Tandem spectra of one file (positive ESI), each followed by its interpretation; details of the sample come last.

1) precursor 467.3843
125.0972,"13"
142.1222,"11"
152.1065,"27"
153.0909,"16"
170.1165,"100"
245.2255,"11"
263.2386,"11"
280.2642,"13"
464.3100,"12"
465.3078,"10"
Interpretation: Small ions: 152.1065 C9H14NO+, 142.1222 C8H16NO+. RT 7.1 min.

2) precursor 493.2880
120.9658,"13"
153.0883,"4"
171.0986,"22" C7H16NaO3+
233.0533,"5"
251.0652,"100" C7H17NaO6P+
252.0695,"8"
363.1901,"29" C15H33NaO6P+ loss of C7H14O2
364.1950,"8"
381.1668,"10"
493.2881,"24" C22H47NaO8P+ (precursor)
Interpretation: C22H47NaO8P+; most likely C22H47O8P as [M+Na]+. No structure assigned. Estimated probability 0.82. RT 7.0 min.

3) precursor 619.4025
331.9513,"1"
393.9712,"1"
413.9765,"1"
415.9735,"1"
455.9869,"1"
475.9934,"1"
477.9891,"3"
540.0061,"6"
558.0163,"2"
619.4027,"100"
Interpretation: Ion formula probably C30H60NaO11+. RT 7.0 min.

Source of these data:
Source given for the study: Marine Sediment
Acquired on: impact
Sample metadata: method: C18 RP-UHPLC, positive mode, Bruker maXis Impact; material: marine reef sediment; extract: 50% methanol
Study: SEED Sediment Samples Dec 2018
Tags: Marine Sediment, Reef, Soil
